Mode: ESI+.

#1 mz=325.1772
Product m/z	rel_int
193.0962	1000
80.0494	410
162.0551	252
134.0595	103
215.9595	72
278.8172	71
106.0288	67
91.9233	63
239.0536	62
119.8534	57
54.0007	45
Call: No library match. Formula: undetermined. By mass alone: 80.0494 C5H6N+. Elutes at 15.3 min.

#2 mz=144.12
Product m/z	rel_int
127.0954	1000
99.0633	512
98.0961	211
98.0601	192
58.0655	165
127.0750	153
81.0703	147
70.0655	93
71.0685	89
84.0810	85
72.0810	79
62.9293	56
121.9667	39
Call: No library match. Formula: undetermined. Elutes at 15.4 min.

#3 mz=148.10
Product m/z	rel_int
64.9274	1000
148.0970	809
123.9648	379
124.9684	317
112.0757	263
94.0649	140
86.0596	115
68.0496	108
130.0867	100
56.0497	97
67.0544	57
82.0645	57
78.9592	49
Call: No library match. Formula: undetermined. By mass alone: 94.0649 C6H8N+. Elutes at 15.5 min.

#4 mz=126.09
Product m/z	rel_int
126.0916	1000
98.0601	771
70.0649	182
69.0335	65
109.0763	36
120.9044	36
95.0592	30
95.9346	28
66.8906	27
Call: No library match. Formula: undetermined. By mass alone: 98.0601 C5H8NO+, 70.0649 C4H8N+, 69.0335 C4H5O+. Commonly read as 70.0649 (proline immonium), though other structures fit. Elutes at 15.5 min.

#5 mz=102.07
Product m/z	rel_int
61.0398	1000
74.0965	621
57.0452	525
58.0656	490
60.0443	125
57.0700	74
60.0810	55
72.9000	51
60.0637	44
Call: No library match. Formula: undetermined. Elutes at 15.6 min.

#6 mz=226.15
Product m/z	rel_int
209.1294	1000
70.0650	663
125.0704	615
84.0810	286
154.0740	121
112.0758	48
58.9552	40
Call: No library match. Formula: undetermined. Elutes at 15.6 min.

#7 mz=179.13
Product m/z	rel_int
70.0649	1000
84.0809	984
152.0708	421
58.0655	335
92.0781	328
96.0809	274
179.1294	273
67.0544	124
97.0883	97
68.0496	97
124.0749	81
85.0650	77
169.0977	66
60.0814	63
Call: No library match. Formula: undetermined. By mass alone: 96.0809 C6H10N+, 84.0809 C5H10N+, 70.0649 C4H8N+, 68.0496 C4H6N+, 58.0655 C3H8N+. Commonly read as 84.0809 (lysine or pipecolate immonium), 70.0649 (proline immonium), though other structures fit. Elutes at 15.6 min.

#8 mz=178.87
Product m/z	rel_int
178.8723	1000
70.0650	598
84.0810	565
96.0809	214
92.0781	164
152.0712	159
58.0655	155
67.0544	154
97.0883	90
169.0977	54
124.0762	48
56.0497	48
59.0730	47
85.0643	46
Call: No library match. Formula: undetermined. Elutes at 15.6 min.

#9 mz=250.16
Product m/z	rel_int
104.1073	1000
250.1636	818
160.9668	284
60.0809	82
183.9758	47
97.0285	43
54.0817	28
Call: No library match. Formula: undetermined. By mass alone: 104.1073 C5H14NO+, 60.0809 C3H10N+. Commonly read as 104.1073 (choline), though other structures fit. Elutes at 15.7 min.

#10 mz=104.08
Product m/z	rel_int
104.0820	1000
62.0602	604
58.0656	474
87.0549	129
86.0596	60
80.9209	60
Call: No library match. Formula: undetermined. By mass alone: 87.0549 C3H7N2O+, 62.0602 C2H8NO+. Elutes at 15.8 min.

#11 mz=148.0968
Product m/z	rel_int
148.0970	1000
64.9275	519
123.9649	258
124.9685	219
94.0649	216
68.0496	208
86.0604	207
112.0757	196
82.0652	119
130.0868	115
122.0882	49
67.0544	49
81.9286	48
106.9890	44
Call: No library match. Formula: undetermined. By mass alone: 130.0868 C6H12NO2+, 86.0604 C4H8NO+, 82.0652 C5H8N+. Elutes at 15.8 min.

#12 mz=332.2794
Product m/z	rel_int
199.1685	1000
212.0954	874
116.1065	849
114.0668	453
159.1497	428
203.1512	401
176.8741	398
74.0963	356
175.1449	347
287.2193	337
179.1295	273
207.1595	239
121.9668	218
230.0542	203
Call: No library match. Formula: undetermined. By mass alone: 116.1065 C6H14NO+, 74.0963 C4H12N+. Elutes at 15.8 min.

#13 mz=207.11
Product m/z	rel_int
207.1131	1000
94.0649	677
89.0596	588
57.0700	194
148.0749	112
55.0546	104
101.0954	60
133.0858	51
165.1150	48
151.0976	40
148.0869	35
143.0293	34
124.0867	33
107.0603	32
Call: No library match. Formula: undetermined. By mass alone: 151.0976 C7H11N4+, 148.0869 C8H10N3+, 133.0858 C6H13O3+, 94.0649 C6H8N+, 89.0596 C4H9O2+, 57.0700 C4H9+, 55.0546 C4H7+. Commonly read as 89.0596 (polyethylene glycol unit), though other structures fit. Elutes at 15.8 min.

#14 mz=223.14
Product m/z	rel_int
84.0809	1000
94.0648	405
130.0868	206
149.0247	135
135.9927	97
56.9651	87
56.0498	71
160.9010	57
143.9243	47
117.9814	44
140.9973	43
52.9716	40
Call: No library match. Formula: undetermined. By mass alone: 84.0809 C5H10N+, 56.0498 C3H6N+. Commonly read as 84.0809 (lysine or pipecolate immonium), though other structures fit. Elutes at 15.9 min.

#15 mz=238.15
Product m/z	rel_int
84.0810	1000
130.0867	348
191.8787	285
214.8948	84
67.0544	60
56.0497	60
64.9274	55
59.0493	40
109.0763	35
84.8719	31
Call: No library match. Formula: undetermined. Elutes at 16.0 min.

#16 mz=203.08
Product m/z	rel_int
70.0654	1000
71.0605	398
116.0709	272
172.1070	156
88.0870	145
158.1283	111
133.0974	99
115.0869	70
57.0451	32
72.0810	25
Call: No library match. Formula: undetermined. By mass alone: 115.0869 C5H11N2O+, 88.0870 C3H10N3+, 71.0605 C3H7N2+, 70.0654 C4H8N+. Commonly read as 70.0654 (proline immonium), though other structures fit. Elutes at 16.0 min.

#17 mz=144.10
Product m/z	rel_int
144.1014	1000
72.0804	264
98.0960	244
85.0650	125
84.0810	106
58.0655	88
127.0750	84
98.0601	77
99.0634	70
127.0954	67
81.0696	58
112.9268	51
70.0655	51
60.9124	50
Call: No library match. Formula: undetermined. By mass alone: 127.0750 C7H11O2+, 98.0960 C6H12N+, 98.0601 C5H8NO+, 81.0696 C6H9+, 72.0804 C4H10N+, 70.0655 C4H8N+. Commonly read as 70.0655 (proline immonium), though other structures fit. Elutes at 16.1 min.

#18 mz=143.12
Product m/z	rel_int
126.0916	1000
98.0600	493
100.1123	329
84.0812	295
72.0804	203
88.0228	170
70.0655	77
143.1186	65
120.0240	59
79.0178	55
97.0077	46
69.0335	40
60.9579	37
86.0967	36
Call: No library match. Formula: undetermined. By mass alone: 126.0916 C7H12NO+, 100.1123 C6H14N+, 84.0812 C5H10N+, 70.0655 C4H8N+. Commonly read as 84.0812 (lysine or pipecolate immonium), though other structures fit. Elutes at 16.2 min.

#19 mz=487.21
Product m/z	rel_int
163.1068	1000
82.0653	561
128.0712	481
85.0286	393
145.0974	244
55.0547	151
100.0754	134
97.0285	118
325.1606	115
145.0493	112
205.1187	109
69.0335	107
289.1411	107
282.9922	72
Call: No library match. Formula: undetermined. By mass alone: 145.0974 C6H13N2O2+, 145.0493 C6H9O4+, 128.0712 C6H10NO2+, 100.0754 C5H10NO+, 97.0285 C5H5O2+, 85.0286 C4H5O2+, 82.0653 C5H8N+, 55.0547 C4H7+. Elutes at 16.2 min.

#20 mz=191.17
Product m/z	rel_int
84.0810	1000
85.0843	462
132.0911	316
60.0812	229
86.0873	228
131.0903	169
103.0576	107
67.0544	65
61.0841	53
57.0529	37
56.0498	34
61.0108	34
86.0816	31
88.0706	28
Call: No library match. Formula: undetermined. Elutes at 16.2 min.

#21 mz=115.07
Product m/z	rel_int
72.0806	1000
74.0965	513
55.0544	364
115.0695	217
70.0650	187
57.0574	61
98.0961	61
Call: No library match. Formula: undetermined. Elutes at 16.3 min.

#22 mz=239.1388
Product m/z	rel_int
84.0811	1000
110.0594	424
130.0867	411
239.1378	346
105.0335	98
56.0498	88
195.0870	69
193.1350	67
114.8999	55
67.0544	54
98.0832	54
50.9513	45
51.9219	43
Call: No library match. Formula: undetermined. By mass alone: 130.0867 C6H12NO2+, 84.0811 C5H10N+, 67.0544 C5H7+, 56.0498 C3H6N+. Commonly read as 84.0811 (lysine or pipecolate immonium), though other structures fit. Elutes at 16.4 min.

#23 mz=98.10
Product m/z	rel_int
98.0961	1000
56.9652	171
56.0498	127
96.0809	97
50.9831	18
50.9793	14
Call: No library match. Formula: undetermined. Elutes at 16.4 min.

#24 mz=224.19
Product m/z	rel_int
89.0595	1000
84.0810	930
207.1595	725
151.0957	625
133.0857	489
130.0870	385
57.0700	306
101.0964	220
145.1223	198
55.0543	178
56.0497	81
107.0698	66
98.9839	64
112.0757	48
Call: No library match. Formula: undetermined. Elutes at 16.5 min.

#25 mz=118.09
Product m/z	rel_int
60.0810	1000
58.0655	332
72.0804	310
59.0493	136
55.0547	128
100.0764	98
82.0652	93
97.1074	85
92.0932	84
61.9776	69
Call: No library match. Formula: undetermined. Elutes at 16.5 min.

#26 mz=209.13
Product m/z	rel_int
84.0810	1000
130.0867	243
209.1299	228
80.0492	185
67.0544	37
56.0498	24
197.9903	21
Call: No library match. Formula: undetermined. By mass alone: 130.0867 C6H12NO2+, 84.0810 C5H10N+, 80.0492 C5H6N+. Commonly read as 84.0810 (lysine or pipecolate immonium), though other structures fit. Elutes at 16.6 min.

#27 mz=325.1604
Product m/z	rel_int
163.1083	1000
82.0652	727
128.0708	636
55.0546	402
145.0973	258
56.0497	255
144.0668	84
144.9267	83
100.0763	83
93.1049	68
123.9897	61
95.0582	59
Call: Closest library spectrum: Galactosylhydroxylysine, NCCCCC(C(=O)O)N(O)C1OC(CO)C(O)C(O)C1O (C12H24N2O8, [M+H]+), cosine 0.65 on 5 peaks; too weak to name it. Formula: undetermined. By mass alone: 163.1083 C6H15N2O3+, 145.0973 C6H13N2O2+, 128.0708 C6H10NO2+, 82.0652 C5H8N+, 56.0497 C3H6N+, 55.0546 C4H7+. Elutes at 16.6 min.

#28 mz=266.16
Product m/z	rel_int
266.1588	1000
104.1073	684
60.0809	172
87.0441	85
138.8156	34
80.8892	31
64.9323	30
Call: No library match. Formula: undetermined. By mass alone: 104.1073 C5H14NO+, 87.0441 C4H7O2+, 60.0809 C3H10N+. Commonly read as 104.1073 (choline), though other structures fit. Elutes at 16.6 min.

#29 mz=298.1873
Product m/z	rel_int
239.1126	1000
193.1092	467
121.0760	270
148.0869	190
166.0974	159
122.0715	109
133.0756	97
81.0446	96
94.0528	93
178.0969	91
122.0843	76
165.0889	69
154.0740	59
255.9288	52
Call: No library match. Formula: undetermined. By mass alone: 166.0974 C8H12N3O+, 148.0869 C8H10N3+, 133.0756 C8H9N2+, 122.0715 C6H8N3+, 121.0760 C7H9N2+, 81.0446 C4H5N2+. Elutes at 16.6 min.

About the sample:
Organism or sample type: Homo sapiens
Instrument: Q Exactive
Extract: chloroform/methanol/water (1:3:1)
Clinical group: resistant hypertension patients
Smoking: Smoker
Method: pHILIC, Q Exactive, positive mode MS/MS
Material: urine
Dataset: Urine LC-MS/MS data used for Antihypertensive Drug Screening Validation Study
